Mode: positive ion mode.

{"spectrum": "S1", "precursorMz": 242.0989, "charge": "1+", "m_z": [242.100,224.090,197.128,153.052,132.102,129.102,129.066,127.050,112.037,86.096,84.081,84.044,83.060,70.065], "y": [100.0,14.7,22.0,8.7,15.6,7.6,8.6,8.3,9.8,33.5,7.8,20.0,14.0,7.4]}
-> Likely pantothenic acid, CC(C)(CO)C(O)C(=O)NCCC(=O)O (C9H17NO5, [M+Na]+). Estimated probability 0.73. Observed at 34 s.
Peak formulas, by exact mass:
m/z 242.100 C9H17NNaO5+ precursor
m/z 224.090 C9H15NNaO4+
m/z 153.052 C6H10NaO3+
m/z 132.102 C6H14NO2+
m/z 112.037 C3H7NNaO2+
m/z 86.096 C5H12N+
m/z 84.081 C5H10N+
m/z 84.044 C4H6NO+
m/z 70.065 C4H8N+
Candidates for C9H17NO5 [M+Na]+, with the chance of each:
pantothenic acid, CC(C)(CO)C(O)C(=O)NCCC(=O)O (0.73)
none of these (0.27)

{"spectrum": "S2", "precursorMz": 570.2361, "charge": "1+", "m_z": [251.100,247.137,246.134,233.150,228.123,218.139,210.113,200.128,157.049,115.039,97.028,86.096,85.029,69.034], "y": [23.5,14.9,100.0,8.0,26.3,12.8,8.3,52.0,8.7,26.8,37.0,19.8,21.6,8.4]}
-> C23H40NO15+; most likely C23H39NO15 as [M+H]+. No structure assigned. Estimated probability 0.81. Observed at 36 s.
Peak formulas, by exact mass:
m/z 246.134 C11H20NO5+
m/z 228.123 C11H18NO4+
m/z 218.139 C10H20NO4+
m/z 210.113 C11H16NO3+
m/z 200.128 C10H18NO3+
m/z 157.049 C7H9O4+
m/z 115.039 C5H7O3+
m/z 97.028 C5H5O2+
m/z 86.096 C5H12N+
m/z 85.029 C4H5O2+
m/z 69.034 C4H5O+

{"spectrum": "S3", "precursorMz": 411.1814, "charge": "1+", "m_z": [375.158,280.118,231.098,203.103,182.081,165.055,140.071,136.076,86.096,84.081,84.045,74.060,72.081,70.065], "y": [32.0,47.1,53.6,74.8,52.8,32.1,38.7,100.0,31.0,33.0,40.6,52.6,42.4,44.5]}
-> Small ions: 86.096 C5H12N+, 84.081 C5H10N+, 84.045 C4H6NO+, 74.060 C3H8NO+, 72.081 C4H10N+, 70.065 C4H8N+. Observed at 37 s.

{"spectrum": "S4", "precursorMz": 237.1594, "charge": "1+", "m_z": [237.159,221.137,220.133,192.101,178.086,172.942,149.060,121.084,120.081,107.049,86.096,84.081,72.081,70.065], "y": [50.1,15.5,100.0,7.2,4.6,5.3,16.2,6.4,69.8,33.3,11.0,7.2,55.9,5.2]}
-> [M+H]+ of C13H20N2O2; best candidate, uncertain: N-(4-aminobutyl)-3-(4-hydroxyphenyl)propanimidic acid, NCCCCNC(=O)CCc1ccc(O)cc1. Estimated probability 0.64. Observed at 37 s.
Peak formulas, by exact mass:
m/z 237.159 C13H21N2O2+ precursor
m/z 220.133 C13H18NO2+
m/z 192.101 C11H14NO2+
m/z 178.086 C10H12NO2+
m/z 149.060 C9H9O2+
m/z 120.081 C8H10N+
m/z 107.049 C7H7O+
m/z 86.096 C5H12N+
m/z 84.081 C5H10N+
m/z 72.081 C4H10N+
m/z 70.065 C4H8N+
Candidates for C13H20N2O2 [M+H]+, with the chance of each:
N-(4-aminobutyl)-3-(4-hydroxyphenyl)propanimidic acid, NCCCCNC(=O)CCc1ccc(O)cc1 (0.64)
N-(4-aminobutyl)-3-(2-hydroxyphenyl)propanamide, NCCCCNC(=O)CCc1ccccc1O (0.05)
none of these (0.31)

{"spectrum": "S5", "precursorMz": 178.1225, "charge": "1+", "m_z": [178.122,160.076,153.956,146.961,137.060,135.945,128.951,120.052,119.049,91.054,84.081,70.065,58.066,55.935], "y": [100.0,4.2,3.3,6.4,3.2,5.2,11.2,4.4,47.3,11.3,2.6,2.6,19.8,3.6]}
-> Likely trimethyl(phenacyl)azanium, C[N+](C)(C)CC(=O)c1ccccc1 (C11H16NO, [M]+). Estimated probability 0.75. Observed at 39 s.
Peak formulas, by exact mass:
m/z 178.122 C11H16NO+ precursor
m/z 119.049 C8H7O+ (*CC(=O)c1ccccc1)
m/z 91.054 C7H7+
m/z 84.081 C5H10N+
m/z 70.065 C4H8N+
m/z 58.066 C3H8N+ dimethyliminium
Candidates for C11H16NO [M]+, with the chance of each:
trimethyl(phenacyl)azanium, C[N+](C)(C)CC(=O)c1ccccc1 (0.75)
none of these (0.25)

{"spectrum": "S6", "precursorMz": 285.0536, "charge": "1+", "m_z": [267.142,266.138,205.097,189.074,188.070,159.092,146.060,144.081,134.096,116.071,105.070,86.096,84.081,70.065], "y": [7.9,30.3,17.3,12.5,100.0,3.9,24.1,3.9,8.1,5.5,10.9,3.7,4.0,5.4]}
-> Likely 3-(1H-indol-3-yl)-2-(sulfoamino)propanoic acid, O=C(O)C(Cc1c[nH]c2ccccc12)NS(=O)(=O)O (C11H12N2O5S, [M+H]+). Estimated probability 0.72. Observed at 40 s.
Peak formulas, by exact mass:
m/z 205.097 C11H13N2O2+ (*NC(Cc1c[nH]c2ccccc12)C(=O)O)
m/z 188.070 C11H10NO2+ (*C(Cc1c[nH]c2ccccc12)C(=O)O)
m/z 146.060 C9H8NO+
m/z 134.096 C9H12N+
m/z 116.071 C5H10NO2+
m/z 105.070 C8H9+
m/z 84.081 C5H10N+
m/z 70.065 C4H8N+
Candidates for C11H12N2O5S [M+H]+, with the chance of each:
3-(1H-indol-3-yl)-2-(sulfoamino)propanoic acid, O=C(O)C(Cc1c[nH]c2ccccc12)NS(=O)(=O)O (0.72)
none of these (0.28)

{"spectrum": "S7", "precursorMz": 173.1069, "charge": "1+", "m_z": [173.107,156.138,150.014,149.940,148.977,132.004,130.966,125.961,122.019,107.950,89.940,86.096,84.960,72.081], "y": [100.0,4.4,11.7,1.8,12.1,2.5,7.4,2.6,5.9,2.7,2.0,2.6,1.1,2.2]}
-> Small ions: 72.081 C4H10N+. Observed at 40 s.

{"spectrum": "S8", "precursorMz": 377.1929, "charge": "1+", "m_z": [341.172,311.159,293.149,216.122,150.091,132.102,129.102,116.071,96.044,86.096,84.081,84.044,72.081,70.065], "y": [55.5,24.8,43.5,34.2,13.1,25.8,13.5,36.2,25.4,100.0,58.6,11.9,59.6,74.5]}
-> Best ion formula, uncertain: C16H29N2O8+. This scan alone may not settle the call. Estimated probability 0.66. Observed at 42 s.
Peak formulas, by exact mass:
m/z 341.172 C16H25N2O6+
m/z 311.159 C15H23N2O5+
m/z 293.149 C15H21N2O4+
m/z 216.122 C10H18NO4+
m/z 150.091 C9H12NO+
m/z 132.102 C6H14NO2+
m/z 129.102 C6H13N2O+
m/z 116.071 C5H10NO2+
m/z 96.044 C5H6NO+
m/z 86.096 C5H12N+
m/z 84.081 C5H10N+
m/z 84.044 C4H6NO+
m/z 72.081 C4H10N+
m/z 70.065 C4H8N+

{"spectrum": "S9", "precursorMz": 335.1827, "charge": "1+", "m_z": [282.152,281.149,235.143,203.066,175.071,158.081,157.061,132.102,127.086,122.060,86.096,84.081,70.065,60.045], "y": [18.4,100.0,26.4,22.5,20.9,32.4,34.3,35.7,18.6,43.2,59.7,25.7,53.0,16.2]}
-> Best ion formula, uncertain: C14H27N2O7+. Estimated probability 0.72. Observed at 43 s.
Peak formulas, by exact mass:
m/z 281.149 C14H21N2O4+
m/z 235.143 C13H19N2O2+
m/z 203.066 C7H11N2O5+
m/z 175.071 C6H11N2O4+
m/z 158.081 C7H12NO3+
m/z 157.061 C6H9N2O3+
m/z 132.102 C6H14NO2+
m/z 127.086 C6H11N2O+
m/z 122.060 C7H8NO+
m/z 86.096 C5H12N+
m/z 84.081 C5H10N+
m/z 70.065 C4H8N+
m/z 60.045 C2H6NO+

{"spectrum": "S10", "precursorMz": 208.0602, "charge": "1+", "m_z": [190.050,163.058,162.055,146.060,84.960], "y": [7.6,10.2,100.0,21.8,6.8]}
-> C10H10NO4+; most likely C10H9NO4 as [M+H]+. No structure assigned. Estimated probability 0.89. Observed at 43 s.
Peak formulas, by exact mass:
m/z 190.050 C10H8NO3+
m/z 162.055 C9H8NO2+
m/z 146.060 C9H8NO+

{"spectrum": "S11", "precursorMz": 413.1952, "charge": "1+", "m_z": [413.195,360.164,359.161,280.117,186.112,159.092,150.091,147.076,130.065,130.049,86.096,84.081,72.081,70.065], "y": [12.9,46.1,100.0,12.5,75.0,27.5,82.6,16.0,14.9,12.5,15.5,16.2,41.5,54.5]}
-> Small ions: 147.076 C5H11N2O3+, 130.065 C9H8N+, 130.049 C5H8NO3+, 86.096 C5H12N+, 84.081 C5H10N+, 72.081 C4H10N+, 70.065 C4H8N+. Observed at 44 s.

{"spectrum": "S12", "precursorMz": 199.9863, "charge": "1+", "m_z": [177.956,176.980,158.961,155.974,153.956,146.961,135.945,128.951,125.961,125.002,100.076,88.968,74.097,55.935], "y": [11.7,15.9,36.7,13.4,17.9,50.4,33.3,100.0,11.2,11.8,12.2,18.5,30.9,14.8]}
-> Reads as inorganic or metal-containing ion. Estimated probability 0.80. Observed at 45 s.

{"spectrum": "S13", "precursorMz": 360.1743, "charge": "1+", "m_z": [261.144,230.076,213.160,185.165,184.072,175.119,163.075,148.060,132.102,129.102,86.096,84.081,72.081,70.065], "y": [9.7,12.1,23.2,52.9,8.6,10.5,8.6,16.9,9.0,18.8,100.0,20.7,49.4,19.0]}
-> Best ion formula, uncertain: C15H26N3O7+. Estimated probability 0.50. Observed at 45 s.
Peak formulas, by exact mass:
m/z 261.144 C11H21N2O5+
m/z 230.076 C8H12N3O5+
m/z 213.160 C11H21N2O2+
m/z 185.165 C10H21N2O+
m/z 184.072 C7H10N3O3+
m/z 163.075 C10H11O2+
m/z 148.060 C5H10NO4+
m/z 132.102 C6H14NO2+
m/z 129.102 C6H13N2O+
m/z 86.096 C5H12N+
m/z 84.081 C5H10N+
m/z 72.081 C4H10N+
m/z 70.065 C4H8N+

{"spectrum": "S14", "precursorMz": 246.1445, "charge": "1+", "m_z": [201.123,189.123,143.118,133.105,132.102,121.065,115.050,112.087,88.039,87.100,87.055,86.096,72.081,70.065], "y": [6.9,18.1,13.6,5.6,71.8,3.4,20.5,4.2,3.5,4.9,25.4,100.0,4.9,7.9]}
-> Tentatively Gly-Gly-Leu, CC(C)CC(NC(=O)CNC(=O)CN)C(=O)O or a related isomer (C10H19N3O4, [M+H]+). Class: Carboxylic acids and derivatives. Estimated probability 0.60. Observed at 46 s.
Peak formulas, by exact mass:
m/z 201.123 C9H17N2O3+
m/z 189.123 C8H17N2O3+
m/z 143.118 C7H15N2O+
m/z 132.102 C6H14NO2+
m/z 115.050 C4H7N2O2+
m/z 112.087 C5H10N3+
m/z 87.055 C3H7N2O+
m/z 86.096 C5H12N+
m/z 72.081 C4H10N+
m/z 70.065 C4H8N+
Candidates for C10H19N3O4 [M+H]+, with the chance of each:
Gly-Gly-Leu, CC(C)CC(NC(=O)CNC(=O)CN)C(=O)O (0.60)
Gly-Gly-Ile, CCC(C)C(NC(=O)CNC(=O)CN)C(=O)O (0.04)
none of these (0.36)

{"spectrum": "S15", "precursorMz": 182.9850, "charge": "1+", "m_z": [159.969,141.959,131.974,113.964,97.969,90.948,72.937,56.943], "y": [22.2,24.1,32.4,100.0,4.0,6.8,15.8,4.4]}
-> Reads as inorganic or metal-containing ion. Estimated probability 0.80. Observed at 46 s.

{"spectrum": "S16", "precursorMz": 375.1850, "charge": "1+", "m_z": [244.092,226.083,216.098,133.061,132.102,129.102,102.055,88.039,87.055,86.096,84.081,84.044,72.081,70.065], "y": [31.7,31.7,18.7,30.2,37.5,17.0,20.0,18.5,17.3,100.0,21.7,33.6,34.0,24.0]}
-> Tentatively Asn-Glu-Ile, CCC(C)C(NC(=O)C(CCC(=O)O)NC(=O)C(N)CC(N)=O)C(=O)O or a related isomer (C15H26N4O7, [M+H]+). Class: Polypeptides. Estimated probability 0.52. Observed at 47 s.
Peak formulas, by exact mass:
m/z 244.092 C9H14N3O5+
m/z 226.083 C9H12N3O4+
m/z 216.098 C8H14N3O4+
m/z 133.061 C4H9N2O3+
m/z 132.102 C6H14NO2+
m/z 129.102 C6H13N2O+
m/z 102.055 C4H8NO2+
m/z 88.039 C3H6NO2+
m/z 87.055 C3H7N2O+
m/z 86.096 C5H12N+
m/z 84.081 C5H10N+
m/z 84.044 C4H6NO+
m/z 72.081 C4H10N+
m/z 70.065 C4H8N+
Candidates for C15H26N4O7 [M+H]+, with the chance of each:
Asn-Glu-Ile, CCC(C)C(NC(=O)C(CCC(=O)O)NC(=O)C(N)CC(N)=O)C(=O)O (0.34)
Asn-Glu-Leu, CC(C)CC(NC(=O)C(CCC(=O)O)NC(=O)C(N)CC(N)=O)C(=O)O (0.03)
none of these (0.63)

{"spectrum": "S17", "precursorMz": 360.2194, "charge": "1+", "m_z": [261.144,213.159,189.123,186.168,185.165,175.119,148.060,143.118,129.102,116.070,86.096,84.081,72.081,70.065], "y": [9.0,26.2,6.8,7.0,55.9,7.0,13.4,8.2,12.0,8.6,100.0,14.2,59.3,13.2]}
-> Small ions: 116.070 C5H10NO2+, 86.096 C5H12N+, 84.081 C5H10N+, 72.081 C4H10N+, 70.065 C4H8N+. Observed at 47 s.

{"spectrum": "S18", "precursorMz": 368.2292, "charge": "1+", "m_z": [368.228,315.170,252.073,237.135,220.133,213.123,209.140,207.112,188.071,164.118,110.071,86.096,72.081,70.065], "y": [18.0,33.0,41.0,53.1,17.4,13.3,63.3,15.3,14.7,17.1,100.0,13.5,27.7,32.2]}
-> C17H30N5O4+; most likely C17H29N5O4 as [M+H]+. No structure assigned. Estimated probability 0.80. Observed at 48 s.
Peak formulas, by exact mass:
m/z 368.228 C17H30N5O4+ precursor
m/z 237.135 C11H17N4O2+
m/z 220.133 C13H18NO2+
m/z 213.123 C10H17N2O3+
m/z 209.140 C10H17N4O+
m/z 207.112 C11H15N2O2+
m/z 188.071 C11H10NO2+
m/z 164.118 C9H14N3+
m/z 110.071 C5H8N3+
m/z 86.096 C5H12N+
m/z 72.081 C4H10N+
m/z 70.065 C4H8N+

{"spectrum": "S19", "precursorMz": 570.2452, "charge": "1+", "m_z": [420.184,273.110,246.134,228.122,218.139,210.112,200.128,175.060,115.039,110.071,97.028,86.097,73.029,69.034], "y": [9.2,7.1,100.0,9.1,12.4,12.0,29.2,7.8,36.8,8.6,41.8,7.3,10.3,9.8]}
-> Small ions: 115.039 C5H7O3+, 86.097 C5H12N+, 73.029 C3H5O2+, 69.034 C4H5O+. Observed at 48 s.

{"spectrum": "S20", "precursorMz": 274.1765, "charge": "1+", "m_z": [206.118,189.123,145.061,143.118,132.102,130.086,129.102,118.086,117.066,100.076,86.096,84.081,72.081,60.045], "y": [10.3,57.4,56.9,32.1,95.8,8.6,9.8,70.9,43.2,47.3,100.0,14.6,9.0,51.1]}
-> C12H24N3O4+; most likely C12H23N3O4 as [M+H]+. No structure assigned. This scan alone may not settle the call. Estimated probability 0.72. Observed at 49 s.
Peak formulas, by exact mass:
m/z 189.123 C8H17N2O3+
m/z 145.061 C5H9N2O3+
m/z 143.118 C7H15N2O+
m/z 132.102 C6H14NO2+
m/z 130.086 C6H12NO2+
m/z 129.102 C6H13N2O+
m/z 118.086 C5H12NO2+
m/z 117.066 C4H9N2O2+
m/z 100.076 C5H10NO+
m/z 86.096 C5H12N+
m/z 84.081 C5H10N+
m/z 72.081 C4H10N+
m/z 60.045 C2H6NO+

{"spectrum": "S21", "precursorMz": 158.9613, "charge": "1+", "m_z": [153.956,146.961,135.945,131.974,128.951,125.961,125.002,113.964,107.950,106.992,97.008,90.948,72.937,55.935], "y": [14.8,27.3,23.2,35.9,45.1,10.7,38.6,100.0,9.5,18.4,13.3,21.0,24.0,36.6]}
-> Reads as inorganic or metal-containing ion. Estimated probability 0.80. Observed at 50 s.

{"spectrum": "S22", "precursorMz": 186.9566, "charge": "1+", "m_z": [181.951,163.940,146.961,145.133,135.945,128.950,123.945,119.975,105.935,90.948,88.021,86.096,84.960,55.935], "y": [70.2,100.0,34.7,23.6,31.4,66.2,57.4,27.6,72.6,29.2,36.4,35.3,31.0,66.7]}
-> Reads as inorganic or metal-containing ion. Estimated probability 0.80. Observed at 50 s.

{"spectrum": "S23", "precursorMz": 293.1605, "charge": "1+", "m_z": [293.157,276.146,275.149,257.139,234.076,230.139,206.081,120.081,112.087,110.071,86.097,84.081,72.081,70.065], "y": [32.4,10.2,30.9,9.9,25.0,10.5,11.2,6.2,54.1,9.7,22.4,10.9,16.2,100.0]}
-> Precursor loses H2O to 275.149. Candidate ion formulas, none certain: C14H21N4O3+, score 0.87. If right, neutral C14H20N4O3, [M+H]+. Assuming C14H21N4O3+: main product ions: 275.149 C14H19N4O2+, 257.139 C14H17N4O+, 206.081 C11H12NO3+, 120.081 C8H10N+, 112.087 C5H10N3+, 110.071 C5H8N3+, 86.097 C5H12N+, 84.081 C5H10N+, 72.081 C4H10N+, 70.065 C4H8N+. Observed at 51 s.

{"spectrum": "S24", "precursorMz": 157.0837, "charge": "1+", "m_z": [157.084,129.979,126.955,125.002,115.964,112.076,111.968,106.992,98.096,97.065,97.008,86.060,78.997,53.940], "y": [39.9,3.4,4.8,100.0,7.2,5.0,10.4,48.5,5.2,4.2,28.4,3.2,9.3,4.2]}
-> Best ion formula, uncertain: C6H14NaO3+. This scan alone may not settle the call. Much of the strong signal is not assigned to this ion. Observed at 51 s.

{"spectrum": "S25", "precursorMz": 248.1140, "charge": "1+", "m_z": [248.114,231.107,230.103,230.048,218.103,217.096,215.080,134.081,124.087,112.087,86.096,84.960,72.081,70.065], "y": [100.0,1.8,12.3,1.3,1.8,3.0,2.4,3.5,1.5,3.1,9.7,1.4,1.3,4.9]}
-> Precursor loses H2O to 230.103, CH2O to 218.103. Small ions: 134.081 C5H12NO3+, 86.096 C5H12N+, 72.081 C4H10N+, 70.065 C4H8N+. Candidate ion formulas, none certain: C10H18NO6+, score 0.30. Observed at 52 s.

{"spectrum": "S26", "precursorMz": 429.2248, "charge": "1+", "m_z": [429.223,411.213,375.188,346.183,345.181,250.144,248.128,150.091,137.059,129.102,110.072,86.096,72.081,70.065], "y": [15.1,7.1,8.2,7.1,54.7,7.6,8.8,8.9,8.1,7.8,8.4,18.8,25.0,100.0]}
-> Best ion formula, uncertain: C20H33N2O8+. This scan alone may not settle the call. Estimated probability 0.71. Observed at 54 s.
Peak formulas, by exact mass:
m/z 429.223 C20H33N2O8+ precursor
m/z 411.213 C20H31N2O7+
m/z 345.181 C19H25N2O4+
m/z 250.144 C14H20NO3+
m/z 248.128 C14H18NO3+
m/z 150.091 C9H12NO+
m/z 137.059 C8H9O2+
m/z 129.102 C6H13N2O+
m/z 86.096 C5H12N+
m/z 72.081 C4H10N+
m/z 70.065 C4H8N+
Candidates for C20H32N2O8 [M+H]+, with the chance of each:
COc1cc(CCC(=O)NCCCCNCC(=O)C(O)C(O)C(O)CO)ccc1O (in silico) (0.14)
none of these (0.86)

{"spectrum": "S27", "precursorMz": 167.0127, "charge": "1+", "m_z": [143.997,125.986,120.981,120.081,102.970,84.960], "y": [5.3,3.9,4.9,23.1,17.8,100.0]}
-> Reads as calcium adduct ion (CaC5H7N2O2+). Estimated probability 0.86. Observed at 54 s.

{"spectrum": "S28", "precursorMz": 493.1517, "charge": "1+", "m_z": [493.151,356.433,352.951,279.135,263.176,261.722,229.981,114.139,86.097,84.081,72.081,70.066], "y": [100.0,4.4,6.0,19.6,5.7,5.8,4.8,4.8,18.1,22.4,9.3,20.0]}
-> Small ions: 86.097 C5H12N+, 84.081 C5H10N+, 72.081 C4H10N+, 70.066 C4H8N+. Observed at 55 s.

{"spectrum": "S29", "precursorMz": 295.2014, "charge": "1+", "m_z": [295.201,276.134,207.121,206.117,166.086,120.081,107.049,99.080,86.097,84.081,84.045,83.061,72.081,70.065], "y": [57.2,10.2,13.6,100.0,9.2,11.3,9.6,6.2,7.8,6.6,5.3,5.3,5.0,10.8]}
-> Candidate ion formulas, none certain: C16H27N2O3+, score 0.86. If right, neutral C16H26N2O3, [M+H]+. Assuming C16H27N2O3+: peaks explained: 206.117 C12H16NO2+, 166.086 C9H12NO2+, 120.081 C8H10N+, 107.049 C7H7O+, 99.080 C6H11O+, 86.097 C5H12N+, 84.081 C5H10N+, 84.045 C4H6NO+, 83.061 C4H7N2+, 72.081 C4H10N+, 70.065 C4H8N+. Observed at 56 s.

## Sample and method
Organism or sample type: Mus musculus
Acquired on: Q Exactive
Run details: material: feces; strain: C57BL/6N; method: C18 UHPLC, Q Exactive, positive mode
Dataset: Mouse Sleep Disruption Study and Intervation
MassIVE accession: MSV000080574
